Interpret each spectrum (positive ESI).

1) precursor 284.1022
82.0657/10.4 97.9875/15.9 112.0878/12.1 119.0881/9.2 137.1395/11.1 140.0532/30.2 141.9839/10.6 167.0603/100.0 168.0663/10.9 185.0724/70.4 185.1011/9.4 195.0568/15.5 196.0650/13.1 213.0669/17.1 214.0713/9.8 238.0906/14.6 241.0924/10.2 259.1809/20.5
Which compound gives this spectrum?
C15H14N3O3+; most likely C15H13N3O3 as [M+H]+. No structure assigned. Estimated probability 0.83. Retention time: 5.0 min.
Chance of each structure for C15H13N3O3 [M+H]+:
- 2-(9H-pyrido[3,4-b]indole-3-carbonylamino)propanoic acid, CC(NC(=O)c1cc2c(cn1)[nH]c1ccccc12)C(=O)O (38%)
- methyl 2-(9H-pyrido[3,4-b]indole-3-carbonylamino)acetate, COC(=O)CNC(=O)c1cc2c(cn1)[nH]c1ccccc12 (9%)
- other (53%)
Peak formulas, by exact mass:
- 82.0657: C5H8N+
- 97.9875: C3NO3+
- 167.0603: C11H7N2+
- 185.0724: C11H9N2O+ (loss of C4H5NO2)
- 195.0568: C12H7N2O+ (loss of C3H7NO2)
- 213.0669: C12H9N2O2+ (loss of C3H5NO)

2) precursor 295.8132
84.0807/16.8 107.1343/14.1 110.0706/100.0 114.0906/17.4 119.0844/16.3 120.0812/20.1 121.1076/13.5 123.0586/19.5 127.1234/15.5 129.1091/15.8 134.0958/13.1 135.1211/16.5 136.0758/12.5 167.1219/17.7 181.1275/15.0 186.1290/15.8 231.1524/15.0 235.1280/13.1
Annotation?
Fragments with one fitting formula: 84.0807 C5H10N+. No confident formula. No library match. Retention time: 4.8 min.

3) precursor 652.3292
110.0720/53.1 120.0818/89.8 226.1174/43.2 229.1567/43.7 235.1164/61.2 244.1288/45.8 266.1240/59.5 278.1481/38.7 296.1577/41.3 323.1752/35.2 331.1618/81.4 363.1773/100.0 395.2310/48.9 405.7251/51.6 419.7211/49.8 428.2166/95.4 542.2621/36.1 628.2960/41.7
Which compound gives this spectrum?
No confident formula. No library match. Retention time: 4.7 min.

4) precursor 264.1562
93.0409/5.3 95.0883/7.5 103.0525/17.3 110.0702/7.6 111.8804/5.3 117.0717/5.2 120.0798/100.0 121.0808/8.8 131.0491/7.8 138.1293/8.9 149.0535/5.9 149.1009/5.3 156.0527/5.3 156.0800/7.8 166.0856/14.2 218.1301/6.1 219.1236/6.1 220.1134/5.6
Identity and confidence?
[M+H]+ of C15H21NO3; a weak lead is Phe-C6:0, CCCCCC(=O)NC(Cc1ccccc1)C(=O)O or something close to it. This scan alone may not settle the call. Estimated probability 0.53. Retention time: 5.0 min.
Chance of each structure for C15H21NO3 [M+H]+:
- Phe-C6:0, CCCCCC(=O)NC(Cc1ccccc1)C(=O)O (38%)
- 2-(4-methylpentanoylamino)-3-phenylpropanoic acid, CC(C)CCC(=O)NC(Cc1ccccc1)C(=O)O (15%)
- other (47%)
Peak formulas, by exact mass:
- 103.0525: C8H7+
- 117.0717: C9H9+
- 120.0798: C8H10N+
- 131.0491: C9H7O+
- 138.1293: C9H16N+
- 166.0856: C9H12NO2+ (loss of C6H10O)

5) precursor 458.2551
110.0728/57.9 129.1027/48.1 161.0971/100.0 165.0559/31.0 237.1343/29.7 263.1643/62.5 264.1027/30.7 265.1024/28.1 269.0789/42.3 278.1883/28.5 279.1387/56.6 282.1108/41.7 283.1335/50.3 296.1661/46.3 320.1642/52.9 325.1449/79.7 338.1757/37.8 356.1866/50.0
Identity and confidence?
C26H36NO6+; most likely C26H35NO6 as [M+H]+. No structure assigned. This scan alone may not settle the call. Estimated probability 0.86. Retention time: 4.7 min.
Peak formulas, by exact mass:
- 161.0971: C11H13O+
- 165.0559: C9H9O3+
- 237.1343: C10H21O6+
- 263.1643: C16H23O3+
- 269.0789: C16H13O4+
- 279.1387: C19H19O2+
- 282.1108: C17H16NO3+
- 283.1335: C18H19O3+
- 296.1661: C19H22NO2+
- 325.1449: C20H21O4+
- 338.1757: C21H24NO3+
- 356.1866: C21H26NO4+

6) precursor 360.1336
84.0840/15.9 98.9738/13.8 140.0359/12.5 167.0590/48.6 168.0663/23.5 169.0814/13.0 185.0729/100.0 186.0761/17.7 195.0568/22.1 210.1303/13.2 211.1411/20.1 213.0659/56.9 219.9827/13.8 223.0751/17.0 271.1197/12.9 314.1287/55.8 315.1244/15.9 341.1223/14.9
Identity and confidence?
Best ion formula, uncertain: C21H18N3O3+. This scan alone may not settle the call. Retention time: 6.1 min.

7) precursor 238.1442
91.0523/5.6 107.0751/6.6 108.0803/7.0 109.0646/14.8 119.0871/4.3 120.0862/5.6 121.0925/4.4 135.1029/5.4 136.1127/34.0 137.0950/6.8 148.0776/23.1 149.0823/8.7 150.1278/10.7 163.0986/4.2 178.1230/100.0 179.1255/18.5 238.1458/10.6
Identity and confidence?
C13H20NO3+; most likely C13H19NO3 as [M+H]+. No structure assigned. Estimated probability 0.82. Retention time: 5.1 min.
Peak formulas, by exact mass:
- 108.0803: C7H10N+
- 109.0646: C7H9O+
- 119.0871: C9H11+
- 135.1029: C6H15O3+
- 136.1127: C9H14N+
- 137.0950: C9H13O+
- 148.0776: C9H10NO+ (loss of C4H10O2)
- 150.1278: C10H16N+ (loss of C3H4O3)
- 178.1230: C11H16NO+ (loss of C2H4O2)
- 238.1458: precursor

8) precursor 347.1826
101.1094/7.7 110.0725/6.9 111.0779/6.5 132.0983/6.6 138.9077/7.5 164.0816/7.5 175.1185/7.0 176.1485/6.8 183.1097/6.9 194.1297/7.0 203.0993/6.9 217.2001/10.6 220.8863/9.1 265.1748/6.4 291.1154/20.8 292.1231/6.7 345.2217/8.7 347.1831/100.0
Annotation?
Best ion formula, uncertain: C18H28NaO5+. Another ion of the same compound would help confirm this. Retention time: 6.4 min.

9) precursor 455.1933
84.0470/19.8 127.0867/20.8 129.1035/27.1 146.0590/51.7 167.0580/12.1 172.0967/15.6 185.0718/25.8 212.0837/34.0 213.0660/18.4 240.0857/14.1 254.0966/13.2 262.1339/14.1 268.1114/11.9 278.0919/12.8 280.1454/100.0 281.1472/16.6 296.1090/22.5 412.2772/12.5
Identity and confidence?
Candidate ion formulas, none certain: C23H27N4O6+ (84% of fragment height). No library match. Retention time: 5.4 min.

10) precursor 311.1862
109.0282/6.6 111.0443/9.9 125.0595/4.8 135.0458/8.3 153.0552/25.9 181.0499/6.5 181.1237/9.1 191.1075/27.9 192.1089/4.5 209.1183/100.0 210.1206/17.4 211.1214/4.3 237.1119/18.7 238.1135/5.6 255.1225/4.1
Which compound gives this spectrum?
C17H27O5+; most likely C17H26O5 as [M+H]+. No structure assigned. Estimated probability 0.88. Retention time: 5.6 min.
Peak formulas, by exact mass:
- 109.0282: C6H5O2+
- 111.0443: C6H7O2+
- 125.0595: C7H9O2+
- 135.0458: C8H7O2+
- 153.0552: C8H9O3+
- 181.0499: C9H9O4+
- 181.1237: C11H17O2+
- 191.1075: C12H15O2+
- 209.1183: C12H17O3+
- 237.1119: C13H17O4+ (loss of C4H10O)
- 255.1225: C13H19O5+ (loss of C4H8)

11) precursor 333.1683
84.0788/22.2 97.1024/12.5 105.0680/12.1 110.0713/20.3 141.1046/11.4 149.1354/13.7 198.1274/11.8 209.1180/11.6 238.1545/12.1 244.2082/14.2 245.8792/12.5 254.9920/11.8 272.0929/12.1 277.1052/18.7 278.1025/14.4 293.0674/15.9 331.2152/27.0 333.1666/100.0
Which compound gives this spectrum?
Composition C17H26NaO5+; not identified further. Another ion of the same compound would help confirm this. Some main peaks are unassigned, so the spectrum may be mixed. Retention time: 5.6 min.

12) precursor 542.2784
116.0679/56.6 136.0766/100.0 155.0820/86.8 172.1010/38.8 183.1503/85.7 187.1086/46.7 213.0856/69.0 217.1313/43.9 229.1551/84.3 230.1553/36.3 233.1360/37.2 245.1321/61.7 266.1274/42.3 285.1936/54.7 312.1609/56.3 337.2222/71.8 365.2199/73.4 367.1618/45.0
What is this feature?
No confident formula. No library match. Retention time: 4.7 min.

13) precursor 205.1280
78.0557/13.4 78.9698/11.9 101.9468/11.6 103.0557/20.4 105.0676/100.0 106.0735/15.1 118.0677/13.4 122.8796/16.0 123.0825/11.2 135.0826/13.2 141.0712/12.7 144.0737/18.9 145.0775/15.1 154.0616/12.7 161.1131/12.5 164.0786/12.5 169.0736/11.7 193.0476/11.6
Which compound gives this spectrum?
Fragments with one fitting formula: 78.0557 C2H8NO2+. No confident formula. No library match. Retention time: 4.9 min.

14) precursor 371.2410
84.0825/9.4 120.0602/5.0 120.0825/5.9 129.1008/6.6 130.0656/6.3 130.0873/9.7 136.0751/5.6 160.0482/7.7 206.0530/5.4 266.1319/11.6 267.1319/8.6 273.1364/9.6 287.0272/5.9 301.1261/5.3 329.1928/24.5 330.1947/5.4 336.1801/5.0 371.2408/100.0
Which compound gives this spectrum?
Losses from the precursor: C3H6 to 329.1928. Fragments with one fitting formula: 84.0825 C5H10N+. No confident formula. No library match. Retention time: 5.2 min.

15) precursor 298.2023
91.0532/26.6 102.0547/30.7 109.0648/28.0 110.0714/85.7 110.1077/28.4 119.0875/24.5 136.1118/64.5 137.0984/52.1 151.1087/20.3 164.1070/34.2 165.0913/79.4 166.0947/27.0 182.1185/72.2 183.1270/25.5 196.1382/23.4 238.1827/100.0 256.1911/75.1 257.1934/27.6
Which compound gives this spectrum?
Best ion formula, uncertain: C16H28NO4+. Estimated probability 0.81. Retention time: 5.3 min.
Peak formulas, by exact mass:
- 91.0532: C7H7+
- 102.0547: C4H8NO2+
- 109.0648: C7H9O+
- 119.0875: C9H11+
- 136.1118: C9H14N+
- 164.1070: C10H14NO+
- 165.0913: C10H13O2+
- 182.1185: C10H16NO2+
- 238.1827: C14H24NO2+ (loss of C2H4O2)
- 256.1911: C14H26NO3+ (loss of C2H2O)

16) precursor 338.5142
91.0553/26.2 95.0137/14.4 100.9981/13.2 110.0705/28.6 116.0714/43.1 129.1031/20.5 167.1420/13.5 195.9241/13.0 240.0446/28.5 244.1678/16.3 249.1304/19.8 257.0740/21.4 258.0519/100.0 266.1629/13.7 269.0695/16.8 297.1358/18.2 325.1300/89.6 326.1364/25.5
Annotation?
Fragments with one fitting formula: 116.0714 C5H10NO2+. No confident formula. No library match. Retention time: 5.3 min.

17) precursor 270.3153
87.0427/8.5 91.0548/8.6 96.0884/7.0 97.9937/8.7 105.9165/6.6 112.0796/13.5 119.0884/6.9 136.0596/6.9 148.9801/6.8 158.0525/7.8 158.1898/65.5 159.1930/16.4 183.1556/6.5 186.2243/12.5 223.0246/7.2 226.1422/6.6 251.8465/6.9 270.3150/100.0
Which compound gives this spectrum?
Best ion formula, uncertain: C18H40N+. Retention time: 6.2 min.

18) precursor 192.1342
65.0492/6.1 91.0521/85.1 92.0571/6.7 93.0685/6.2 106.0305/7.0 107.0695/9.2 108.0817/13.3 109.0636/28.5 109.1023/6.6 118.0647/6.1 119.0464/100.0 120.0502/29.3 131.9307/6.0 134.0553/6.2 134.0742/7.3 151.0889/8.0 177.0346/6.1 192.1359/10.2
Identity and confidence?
Fragments with one fitting formula: 107.0695 C4H11O3+. Candidate ion formulas, none certain: C7H18N3O3+ (54% of fragment height). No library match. Retention time: 4.8 min.

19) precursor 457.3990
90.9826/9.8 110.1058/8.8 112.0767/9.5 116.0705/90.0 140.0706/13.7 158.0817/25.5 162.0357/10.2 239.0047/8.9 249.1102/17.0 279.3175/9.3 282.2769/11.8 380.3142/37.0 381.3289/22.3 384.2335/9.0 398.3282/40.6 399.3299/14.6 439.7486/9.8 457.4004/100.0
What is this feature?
Losses from the precursor: C3H9N to 398.3282. Fragments with one fitting formula: 116.0705 C5H10NO2+. Candidate ion formulas, none certain: C26H53N2O4+ (64% of fragment height). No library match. Retention time: 6.4 min.

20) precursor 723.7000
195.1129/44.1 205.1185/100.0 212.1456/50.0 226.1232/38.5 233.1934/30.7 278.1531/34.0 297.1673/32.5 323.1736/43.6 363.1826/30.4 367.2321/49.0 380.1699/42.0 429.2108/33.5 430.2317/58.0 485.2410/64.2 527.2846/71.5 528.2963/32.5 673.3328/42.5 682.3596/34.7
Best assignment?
No confident formula. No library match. Retention time: 5.4 min.

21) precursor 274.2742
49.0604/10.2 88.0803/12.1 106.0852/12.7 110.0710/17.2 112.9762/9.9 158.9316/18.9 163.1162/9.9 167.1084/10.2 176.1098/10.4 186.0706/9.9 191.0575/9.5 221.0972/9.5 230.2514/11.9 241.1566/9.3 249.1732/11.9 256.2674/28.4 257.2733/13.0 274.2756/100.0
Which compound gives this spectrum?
Best ion formula, uncertain: C16H36NO2+. Retention time: 5.3 min.

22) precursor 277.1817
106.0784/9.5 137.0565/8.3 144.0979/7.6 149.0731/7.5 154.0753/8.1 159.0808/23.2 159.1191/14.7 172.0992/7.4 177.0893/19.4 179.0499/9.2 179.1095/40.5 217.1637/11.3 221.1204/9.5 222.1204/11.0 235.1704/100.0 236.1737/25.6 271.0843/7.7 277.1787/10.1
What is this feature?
Best ion formula, uncertain: C17H25O3+. This scan alone may not settle the call. Estimated probability 0.75. Retention time: 5.5 min.
Peak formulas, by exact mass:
- 159.0808: C11H11O+
- 177.0893: C11H13O2+
- 235.1704: C15H23O2+ (loss of C2H2O)
- 277.1787: precursor

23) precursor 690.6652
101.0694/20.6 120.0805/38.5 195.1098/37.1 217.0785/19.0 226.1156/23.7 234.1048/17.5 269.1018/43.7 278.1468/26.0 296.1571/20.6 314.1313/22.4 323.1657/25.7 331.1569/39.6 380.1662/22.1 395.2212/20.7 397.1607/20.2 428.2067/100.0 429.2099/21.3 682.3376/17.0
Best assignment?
Fragments with one fitting formula: 101.0694 C4H9N2O+. No confident formula. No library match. Retention time: 4.9 min.

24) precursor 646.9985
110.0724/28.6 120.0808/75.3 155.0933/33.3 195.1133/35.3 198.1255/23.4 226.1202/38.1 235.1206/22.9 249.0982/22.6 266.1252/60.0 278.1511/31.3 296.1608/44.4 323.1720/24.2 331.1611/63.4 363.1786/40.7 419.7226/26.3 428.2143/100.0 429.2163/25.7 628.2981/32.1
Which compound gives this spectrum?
No confident formula. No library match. Retention time: 5.0 min.

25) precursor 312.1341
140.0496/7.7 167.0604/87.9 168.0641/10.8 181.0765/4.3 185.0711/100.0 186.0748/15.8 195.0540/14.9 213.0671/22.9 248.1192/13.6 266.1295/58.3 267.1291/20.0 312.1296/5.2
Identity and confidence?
[M+H]+ of C17H17N3O3; best candidate, uncertain: CC(C)C(NC(=O)c1cc2c(cn1)[nH]c1ccccc12)C(=O)O. Estimated probability 0.57. Retention time: 5.7 min.
Chance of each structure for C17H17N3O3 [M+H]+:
- CC(C)C(NC(=O)c1cc2c(cn1)[nH]c1ccccc12)C(=O)O (57%)
- CC(C)C(NC(=O)c1nccc2c1[nH]c1ccccc12)C(=O)O (in silico) (5%)
- other (38%)
Peak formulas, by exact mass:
- 140.0496: C10H6N+
- 167.0604: C11H7N2+
- 181.0765: C12H9N2+
- 185.0711: C11H9N2O+
- 195.0540: C12H7N2O+
- 213.0671: C12H9N2O2+ (loss of C5H9NO)
- 248.1192: C16H14N3+ (loss of CH2O2 + H2O)
- 266.1295: C16H16N3O+ (loss of CH2O2)

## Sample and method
Source given for the study: environmental samples
Mass spectrometer: maXis
Preparation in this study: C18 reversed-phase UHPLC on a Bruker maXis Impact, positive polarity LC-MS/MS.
Material: bacterial isolate
Setting: cave
Dataset: Cave Bacteria Metabolic Profiling
MassIVE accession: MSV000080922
